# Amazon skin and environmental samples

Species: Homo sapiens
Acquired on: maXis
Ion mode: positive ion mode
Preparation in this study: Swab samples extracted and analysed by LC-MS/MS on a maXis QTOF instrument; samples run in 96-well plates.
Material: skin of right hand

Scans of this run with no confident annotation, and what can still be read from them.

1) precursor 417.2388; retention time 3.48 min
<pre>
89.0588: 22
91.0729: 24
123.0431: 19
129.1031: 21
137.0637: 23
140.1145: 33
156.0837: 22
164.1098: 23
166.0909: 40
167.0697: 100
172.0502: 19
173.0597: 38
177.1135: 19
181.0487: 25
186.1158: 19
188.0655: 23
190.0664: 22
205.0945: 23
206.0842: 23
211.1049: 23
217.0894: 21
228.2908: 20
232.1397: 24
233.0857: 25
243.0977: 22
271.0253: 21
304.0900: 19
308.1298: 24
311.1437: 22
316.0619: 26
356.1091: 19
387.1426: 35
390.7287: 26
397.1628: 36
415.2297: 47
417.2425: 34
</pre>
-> Best ion formula, uncertain: C23H33N2O5+. Some main peaks are unassigned, so the spectrum may be mixed.

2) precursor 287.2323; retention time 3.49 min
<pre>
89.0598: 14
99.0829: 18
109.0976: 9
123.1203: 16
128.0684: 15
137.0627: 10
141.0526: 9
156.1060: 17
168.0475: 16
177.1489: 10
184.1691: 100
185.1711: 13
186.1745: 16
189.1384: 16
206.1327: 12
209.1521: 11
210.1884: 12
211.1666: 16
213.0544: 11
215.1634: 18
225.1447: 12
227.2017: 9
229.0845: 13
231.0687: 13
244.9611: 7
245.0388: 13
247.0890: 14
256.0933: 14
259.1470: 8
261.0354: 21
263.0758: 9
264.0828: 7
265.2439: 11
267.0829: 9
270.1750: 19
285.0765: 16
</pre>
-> Ion formula C15H31N2O3+; adduct and structure open. A better scan would help confirm this. Some main peaks are unassigned, so the spectrum may be mixed.

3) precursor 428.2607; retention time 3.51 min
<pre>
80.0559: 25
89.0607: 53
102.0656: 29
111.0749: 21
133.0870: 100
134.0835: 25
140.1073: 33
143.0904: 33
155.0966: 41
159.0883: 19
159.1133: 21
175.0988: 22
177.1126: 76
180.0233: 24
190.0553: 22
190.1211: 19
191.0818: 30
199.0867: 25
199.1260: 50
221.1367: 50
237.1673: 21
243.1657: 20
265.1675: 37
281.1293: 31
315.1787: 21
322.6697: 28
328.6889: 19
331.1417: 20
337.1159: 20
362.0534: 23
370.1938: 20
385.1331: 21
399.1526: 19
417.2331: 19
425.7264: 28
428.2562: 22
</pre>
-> Fragments with one fitting formula: 140.1073 C8H14NO+, 133.0870 C6H13O3+, 102.0656 C3H8N3O+, 89.0607 C4H9O2+. Commonly read as 133.0870 (polyethylene glycol unit), 89.0607 (polyethylene glycol unit), though other structures fit. No formula scored well. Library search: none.
